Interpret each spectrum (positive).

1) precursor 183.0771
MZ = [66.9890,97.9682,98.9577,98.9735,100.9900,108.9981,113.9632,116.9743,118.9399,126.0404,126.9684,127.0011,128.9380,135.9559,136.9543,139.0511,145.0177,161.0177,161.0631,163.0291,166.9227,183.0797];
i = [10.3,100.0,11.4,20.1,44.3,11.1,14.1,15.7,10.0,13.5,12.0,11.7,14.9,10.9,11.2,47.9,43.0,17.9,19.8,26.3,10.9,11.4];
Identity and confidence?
Best ion formula, uncertain: C6H16O4P+. This spectrum alone may not be enough to confirm it. Some main peaks are unassigned, so the spectrum may be mixed. Elutes at 2.2 min.

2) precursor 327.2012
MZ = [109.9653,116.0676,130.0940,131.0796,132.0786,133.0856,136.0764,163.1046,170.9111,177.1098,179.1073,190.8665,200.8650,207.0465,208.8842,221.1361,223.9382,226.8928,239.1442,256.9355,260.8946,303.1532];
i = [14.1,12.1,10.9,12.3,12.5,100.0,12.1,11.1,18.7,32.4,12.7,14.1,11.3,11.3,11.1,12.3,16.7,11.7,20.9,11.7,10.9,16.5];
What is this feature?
Tentatively heptaethylene glycol, OCCOCCOCCOCCOCCOCCOCCO (C14H30O8, [M+H]+). Some main peaks are unassigned, so the spectrum may be mixed. Elutes at 2.2 min.

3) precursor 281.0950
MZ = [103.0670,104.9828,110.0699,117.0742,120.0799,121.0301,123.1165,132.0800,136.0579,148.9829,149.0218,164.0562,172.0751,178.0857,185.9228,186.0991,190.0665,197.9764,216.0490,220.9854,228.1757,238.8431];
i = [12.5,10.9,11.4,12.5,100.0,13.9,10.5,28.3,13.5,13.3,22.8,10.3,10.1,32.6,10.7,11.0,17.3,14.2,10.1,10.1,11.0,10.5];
label = ["","","","C6H13S+","C8H10N+","C4H9O2S+","C9H15+","C9H10N+","","","","","","C10H12NO2+","","","","","","","",""]
Identity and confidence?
Best ion formula, uncertain: C11H18N2NaO3S+. Another ion of the same compound would help confirm this. Elutes at 2.7 min.

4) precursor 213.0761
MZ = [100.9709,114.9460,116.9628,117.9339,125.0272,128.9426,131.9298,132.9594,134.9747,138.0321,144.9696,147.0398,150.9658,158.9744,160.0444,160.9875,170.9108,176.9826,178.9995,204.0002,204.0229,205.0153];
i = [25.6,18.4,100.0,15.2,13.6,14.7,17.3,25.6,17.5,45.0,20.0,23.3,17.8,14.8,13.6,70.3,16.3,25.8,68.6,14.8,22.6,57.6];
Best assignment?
Probably not a sample metabolite as such: calcium adduct ion, CaC7H18O3Na+. This scan alone may not settle the call. Elutes at 2.9 min.

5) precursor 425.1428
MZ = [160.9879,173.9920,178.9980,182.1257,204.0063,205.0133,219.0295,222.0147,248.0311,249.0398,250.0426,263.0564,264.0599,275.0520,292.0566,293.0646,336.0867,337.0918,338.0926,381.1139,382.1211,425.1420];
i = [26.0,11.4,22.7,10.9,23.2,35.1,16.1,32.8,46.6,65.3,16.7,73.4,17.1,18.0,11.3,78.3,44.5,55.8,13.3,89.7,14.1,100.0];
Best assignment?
Probably not a sample metabolite as such: iron adduct ion, FeC17H32NO6Na+. Elutes at 3.0 min.

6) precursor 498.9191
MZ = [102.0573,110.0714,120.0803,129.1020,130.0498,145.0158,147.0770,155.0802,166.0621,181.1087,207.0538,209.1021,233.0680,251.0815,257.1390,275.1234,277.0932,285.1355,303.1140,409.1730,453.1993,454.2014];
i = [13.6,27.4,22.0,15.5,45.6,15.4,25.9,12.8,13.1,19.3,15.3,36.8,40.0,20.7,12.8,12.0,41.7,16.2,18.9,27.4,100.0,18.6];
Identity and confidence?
Fragments with one fitting formula: 130.0498 C5H8NO3+, 120.0803 C8H10N+. Possible markers: 120.0803 (phenylalanine immonium). Elutes at 3.3 min.

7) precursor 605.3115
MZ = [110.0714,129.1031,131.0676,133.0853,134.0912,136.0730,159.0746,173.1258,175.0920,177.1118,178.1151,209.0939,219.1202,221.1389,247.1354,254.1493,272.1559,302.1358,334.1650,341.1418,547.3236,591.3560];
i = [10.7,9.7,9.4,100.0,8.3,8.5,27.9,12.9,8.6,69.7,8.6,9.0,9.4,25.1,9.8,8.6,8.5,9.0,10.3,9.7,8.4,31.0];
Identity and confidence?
Fragments with one fitting formula: 129.1031 C6H13N2O+. Elutes at 3.9 min.

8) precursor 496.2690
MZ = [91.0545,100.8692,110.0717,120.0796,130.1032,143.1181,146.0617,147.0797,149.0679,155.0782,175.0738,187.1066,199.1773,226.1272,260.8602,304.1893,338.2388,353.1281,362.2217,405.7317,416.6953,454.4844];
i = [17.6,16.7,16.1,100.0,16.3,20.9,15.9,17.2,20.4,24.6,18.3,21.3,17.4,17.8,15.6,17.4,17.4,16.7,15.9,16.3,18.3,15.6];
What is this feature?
Best ion formula, uncertain: C29H38NO6+. This spectrum alone may not be enough to confirm it. Elutes at 3.9 min.

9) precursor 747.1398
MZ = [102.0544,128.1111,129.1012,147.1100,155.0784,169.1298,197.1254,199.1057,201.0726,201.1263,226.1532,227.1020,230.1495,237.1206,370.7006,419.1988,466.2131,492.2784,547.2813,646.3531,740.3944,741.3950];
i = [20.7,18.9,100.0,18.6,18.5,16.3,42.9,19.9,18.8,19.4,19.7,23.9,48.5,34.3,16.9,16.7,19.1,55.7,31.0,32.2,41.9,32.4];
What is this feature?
Fragments with one fitting formula: 102.0544 C4H8NO2+. Elutes at 4.0 min.

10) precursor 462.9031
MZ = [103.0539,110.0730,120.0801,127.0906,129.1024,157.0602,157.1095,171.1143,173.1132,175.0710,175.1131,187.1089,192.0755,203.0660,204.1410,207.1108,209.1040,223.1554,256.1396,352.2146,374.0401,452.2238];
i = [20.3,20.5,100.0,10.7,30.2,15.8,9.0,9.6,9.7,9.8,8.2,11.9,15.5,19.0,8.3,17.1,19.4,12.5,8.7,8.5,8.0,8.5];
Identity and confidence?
Fragments with one fitting formula: 120.0801 C8H10N+, 103.0539 C8H7+. Possible markers: 120.0801 (phenylalanine immonium). Elutes at 4.0 min.

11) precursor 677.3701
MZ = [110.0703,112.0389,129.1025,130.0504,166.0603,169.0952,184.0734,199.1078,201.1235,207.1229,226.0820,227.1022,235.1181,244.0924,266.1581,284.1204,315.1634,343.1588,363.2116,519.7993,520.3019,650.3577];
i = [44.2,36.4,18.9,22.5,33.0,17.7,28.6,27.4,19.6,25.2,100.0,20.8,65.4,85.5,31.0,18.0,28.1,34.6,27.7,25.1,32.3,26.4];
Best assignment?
Losses from the precursor: HCN to 650.3577. Fragments with one fitting formula: 112.0389 C5H6NO2+. Elutes at 4.1 min.

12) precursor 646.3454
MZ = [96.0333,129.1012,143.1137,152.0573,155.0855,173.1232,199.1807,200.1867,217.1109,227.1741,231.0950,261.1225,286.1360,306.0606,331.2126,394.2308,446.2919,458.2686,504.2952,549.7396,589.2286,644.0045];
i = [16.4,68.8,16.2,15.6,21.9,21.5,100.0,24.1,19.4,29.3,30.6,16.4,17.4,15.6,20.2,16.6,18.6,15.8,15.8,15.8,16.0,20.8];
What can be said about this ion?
Fragments with one fitting formula: 155.0855 C12H11+. Elutes at 4.2 min.

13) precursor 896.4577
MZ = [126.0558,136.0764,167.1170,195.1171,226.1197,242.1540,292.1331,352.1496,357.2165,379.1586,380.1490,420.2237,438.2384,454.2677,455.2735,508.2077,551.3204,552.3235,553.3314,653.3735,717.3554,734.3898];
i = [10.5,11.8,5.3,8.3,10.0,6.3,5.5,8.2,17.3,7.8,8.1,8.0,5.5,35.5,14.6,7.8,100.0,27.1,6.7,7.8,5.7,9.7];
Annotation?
Fragments with one fitting formula: 136.0764 C8H10NO+, 126.0558 C6H8NO2+. Elutes at 4.3 min.

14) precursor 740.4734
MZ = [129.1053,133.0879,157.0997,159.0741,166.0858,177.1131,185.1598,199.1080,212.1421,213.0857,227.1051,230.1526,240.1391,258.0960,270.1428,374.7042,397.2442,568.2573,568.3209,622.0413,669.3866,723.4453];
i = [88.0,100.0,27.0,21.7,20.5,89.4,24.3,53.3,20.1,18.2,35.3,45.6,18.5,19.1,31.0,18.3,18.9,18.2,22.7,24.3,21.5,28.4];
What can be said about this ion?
Losses from the precursor: NH3 to 723.4453. Elutes at 4.3 min.

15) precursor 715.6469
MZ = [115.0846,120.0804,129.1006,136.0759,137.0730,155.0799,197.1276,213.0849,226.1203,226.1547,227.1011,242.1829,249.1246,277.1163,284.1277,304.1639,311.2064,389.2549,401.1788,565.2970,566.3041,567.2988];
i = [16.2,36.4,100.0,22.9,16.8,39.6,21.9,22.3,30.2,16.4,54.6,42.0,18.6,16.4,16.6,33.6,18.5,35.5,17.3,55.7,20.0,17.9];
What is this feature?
Fragments with one fitting formula: 120.0804 C8H10N+. Possible markers: 120.0804 (phenylalanine immonium). Elutes at 4.6 min.

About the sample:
Sample origin: Homo sapiens
Mass spectrometer: maXis
Study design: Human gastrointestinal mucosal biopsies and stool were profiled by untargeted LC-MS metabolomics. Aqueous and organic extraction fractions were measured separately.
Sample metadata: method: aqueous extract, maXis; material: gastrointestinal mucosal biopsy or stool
Title: Human dataset
MassIVE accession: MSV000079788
